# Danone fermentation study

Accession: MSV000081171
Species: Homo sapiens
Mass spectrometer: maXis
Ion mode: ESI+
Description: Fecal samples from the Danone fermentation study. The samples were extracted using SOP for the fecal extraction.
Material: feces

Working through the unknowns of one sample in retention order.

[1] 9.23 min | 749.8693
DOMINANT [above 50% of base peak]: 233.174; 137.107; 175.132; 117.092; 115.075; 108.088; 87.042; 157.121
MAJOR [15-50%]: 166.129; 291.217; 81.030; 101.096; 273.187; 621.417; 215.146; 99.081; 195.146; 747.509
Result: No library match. No confident formula. By mass alone: 137.107 C8H13N2+, 117.092 C6H13O2+, 115.075 C6H11O2+, 99.081 C6H11O+.

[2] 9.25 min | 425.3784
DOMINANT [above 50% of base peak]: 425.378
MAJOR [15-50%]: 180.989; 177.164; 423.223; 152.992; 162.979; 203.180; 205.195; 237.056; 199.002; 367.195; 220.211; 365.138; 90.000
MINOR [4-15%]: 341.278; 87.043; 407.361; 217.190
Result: Tentative composition C30H49O+. Some main peaks are unassigned, so the spectrum may be mixed.

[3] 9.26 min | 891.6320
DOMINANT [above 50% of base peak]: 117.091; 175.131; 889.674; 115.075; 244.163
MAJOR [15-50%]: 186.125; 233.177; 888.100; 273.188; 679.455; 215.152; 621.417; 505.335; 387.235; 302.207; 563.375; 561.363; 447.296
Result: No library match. No confident formula. By mass alone: 117.091 C6H13O2+.

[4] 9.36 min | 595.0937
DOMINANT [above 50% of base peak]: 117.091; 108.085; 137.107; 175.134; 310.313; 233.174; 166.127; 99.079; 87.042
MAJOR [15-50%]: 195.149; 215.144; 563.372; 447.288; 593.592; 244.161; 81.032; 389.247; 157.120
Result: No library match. No confident formula. By mass alone: 137.107 C8H13N2+, 117.091 C6H13O2+.

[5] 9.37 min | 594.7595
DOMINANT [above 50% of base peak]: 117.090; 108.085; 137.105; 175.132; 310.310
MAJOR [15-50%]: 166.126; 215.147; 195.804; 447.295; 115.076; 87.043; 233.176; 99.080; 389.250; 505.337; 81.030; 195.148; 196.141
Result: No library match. No confident formula. By mass alone: 115.076 C6H11O2+.

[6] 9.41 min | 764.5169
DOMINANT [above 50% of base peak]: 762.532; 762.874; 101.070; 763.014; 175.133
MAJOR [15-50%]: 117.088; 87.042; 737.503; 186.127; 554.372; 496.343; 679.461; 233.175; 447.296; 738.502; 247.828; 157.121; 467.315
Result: Tentative composition C43H75NO8P+. This scan alone may not settle the call.

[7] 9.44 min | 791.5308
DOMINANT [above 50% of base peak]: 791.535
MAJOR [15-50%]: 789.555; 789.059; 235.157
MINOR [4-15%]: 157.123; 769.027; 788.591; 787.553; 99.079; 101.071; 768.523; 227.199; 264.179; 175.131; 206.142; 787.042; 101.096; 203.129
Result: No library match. No confident formula. By mass alone: 101.071 C4H9N2O+.

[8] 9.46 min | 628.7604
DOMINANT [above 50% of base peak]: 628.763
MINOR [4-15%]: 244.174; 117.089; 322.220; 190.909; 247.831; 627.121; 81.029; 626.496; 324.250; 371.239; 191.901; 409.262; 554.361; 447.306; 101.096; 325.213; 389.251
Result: Likely inorganic or metal-containing ion. This scan alone may not settle the call.

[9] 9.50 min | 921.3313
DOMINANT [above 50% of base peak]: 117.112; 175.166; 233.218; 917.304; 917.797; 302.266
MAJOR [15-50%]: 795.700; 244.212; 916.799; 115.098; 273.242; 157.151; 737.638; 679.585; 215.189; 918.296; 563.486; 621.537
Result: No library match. No confident formula.

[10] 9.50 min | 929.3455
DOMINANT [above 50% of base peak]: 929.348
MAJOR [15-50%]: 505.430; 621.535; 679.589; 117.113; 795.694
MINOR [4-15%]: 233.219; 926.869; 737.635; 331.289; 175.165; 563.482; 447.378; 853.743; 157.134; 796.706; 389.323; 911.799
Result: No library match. No confident formula. By mass alone: 157.134 C8H17N2O+, 117.113 C4H13N4+.

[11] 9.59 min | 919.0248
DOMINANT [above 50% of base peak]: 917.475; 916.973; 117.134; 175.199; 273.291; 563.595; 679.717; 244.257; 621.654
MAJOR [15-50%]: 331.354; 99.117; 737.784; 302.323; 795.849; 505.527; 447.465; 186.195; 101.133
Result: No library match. No confident formula. By mass alone: 101.133 C7H17+, 99.117 C7H15+.

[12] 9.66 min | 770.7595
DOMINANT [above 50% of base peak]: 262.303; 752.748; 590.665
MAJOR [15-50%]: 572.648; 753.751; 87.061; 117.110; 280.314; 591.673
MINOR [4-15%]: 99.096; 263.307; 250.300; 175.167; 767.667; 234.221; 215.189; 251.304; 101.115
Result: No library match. No confident formula. Losses from the precursor: H2O to 752.748.

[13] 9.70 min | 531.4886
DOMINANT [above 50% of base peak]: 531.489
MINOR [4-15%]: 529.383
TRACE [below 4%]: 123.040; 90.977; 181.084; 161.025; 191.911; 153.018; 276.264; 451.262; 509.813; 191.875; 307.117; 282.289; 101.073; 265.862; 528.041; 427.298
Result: Tentative composition C32H64N2NaO2+. This ion alone may not settle the call.

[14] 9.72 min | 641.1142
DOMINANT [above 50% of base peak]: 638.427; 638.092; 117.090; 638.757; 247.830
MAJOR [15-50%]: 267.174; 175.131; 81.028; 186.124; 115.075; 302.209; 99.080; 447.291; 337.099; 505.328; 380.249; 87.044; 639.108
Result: Tentative composition C30H25O16+. This scan alone may not settle the call. Some main peaks are unassigned, so the spectrum may be mixed.

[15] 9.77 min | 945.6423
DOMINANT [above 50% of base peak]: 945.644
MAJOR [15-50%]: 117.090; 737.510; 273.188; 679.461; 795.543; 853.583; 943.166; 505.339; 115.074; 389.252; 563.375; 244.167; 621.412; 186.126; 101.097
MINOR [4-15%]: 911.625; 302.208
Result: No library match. No confident formula. By mass alone: 101.097 C6H13O+.

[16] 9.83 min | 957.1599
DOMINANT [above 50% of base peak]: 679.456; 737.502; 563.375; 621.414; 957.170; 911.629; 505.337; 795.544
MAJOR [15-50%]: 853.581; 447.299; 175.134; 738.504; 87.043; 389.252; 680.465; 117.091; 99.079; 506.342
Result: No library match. No confident formula. By mass alone: 117.091 C6H13O2+, 87.043 C4H7O2+.

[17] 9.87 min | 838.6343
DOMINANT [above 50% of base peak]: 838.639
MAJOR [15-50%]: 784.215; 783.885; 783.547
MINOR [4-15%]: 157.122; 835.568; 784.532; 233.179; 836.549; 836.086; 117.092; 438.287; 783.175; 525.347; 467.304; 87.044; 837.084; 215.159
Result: Tentative composition C46H89NNaO10+. This ion alone may not settle the call. Some main peaks are unassigned, so the spectrum may be mixed.

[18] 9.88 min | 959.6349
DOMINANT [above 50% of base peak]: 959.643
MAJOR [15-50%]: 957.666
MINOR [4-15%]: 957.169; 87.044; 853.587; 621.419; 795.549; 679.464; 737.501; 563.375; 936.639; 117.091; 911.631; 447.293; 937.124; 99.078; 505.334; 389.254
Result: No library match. No confident formula. Losses from the precursor: CH4S to 911.631. By mass alone: 87.044 C4H7O2+.

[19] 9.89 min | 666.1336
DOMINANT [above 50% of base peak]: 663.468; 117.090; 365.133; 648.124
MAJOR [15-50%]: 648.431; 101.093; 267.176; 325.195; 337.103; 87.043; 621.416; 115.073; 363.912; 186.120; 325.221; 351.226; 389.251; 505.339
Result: Tentative composition C21H30N7O14P2+. This scan alone may not settle the call.

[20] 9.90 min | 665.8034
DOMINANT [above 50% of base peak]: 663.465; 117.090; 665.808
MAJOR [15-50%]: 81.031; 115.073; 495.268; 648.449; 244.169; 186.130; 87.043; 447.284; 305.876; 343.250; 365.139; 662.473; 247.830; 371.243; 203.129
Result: Likely inorganic or metal-containing ion. This scan alone may not settle the call.

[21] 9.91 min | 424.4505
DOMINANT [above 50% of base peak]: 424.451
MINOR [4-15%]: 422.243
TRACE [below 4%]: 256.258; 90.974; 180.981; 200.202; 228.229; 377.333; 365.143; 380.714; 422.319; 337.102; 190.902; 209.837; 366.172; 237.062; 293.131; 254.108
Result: Tentative composition C28H58NO+. This scan alone may not settle the call.

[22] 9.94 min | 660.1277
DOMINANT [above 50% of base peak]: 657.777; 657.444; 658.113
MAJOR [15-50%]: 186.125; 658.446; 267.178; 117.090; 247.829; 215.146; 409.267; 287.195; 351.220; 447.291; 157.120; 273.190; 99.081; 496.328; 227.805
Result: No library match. No confident formula. By mass alone: 99.081 C6H11O+.

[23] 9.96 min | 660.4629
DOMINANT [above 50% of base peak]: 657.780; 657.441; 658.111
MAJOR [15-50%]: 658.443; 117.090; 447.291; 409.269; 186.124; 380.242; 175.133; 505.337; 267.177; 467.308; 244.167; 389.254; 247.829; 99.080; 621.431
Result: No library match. No confident formula.

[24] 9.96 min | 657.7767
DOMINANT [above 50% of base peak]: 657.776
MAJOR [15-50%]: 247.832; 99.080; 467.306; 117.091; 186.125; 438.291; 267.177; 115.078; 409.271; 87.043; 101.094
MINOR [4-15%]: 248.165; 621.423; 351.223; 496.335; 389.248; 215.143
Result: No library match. No confident formula. By mass alone: 117.091 C6H13O2+, 87.043 C4H7O2+.

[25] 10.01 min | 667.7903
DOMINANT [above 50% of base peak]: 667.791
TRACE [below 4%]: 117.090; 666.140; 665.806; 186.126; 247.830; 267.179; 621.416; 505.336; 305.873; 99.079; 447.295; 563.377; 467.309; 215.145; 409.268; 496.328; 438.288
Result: Likely inorganic or metal-containing ion. This scan alone may not settle the call.
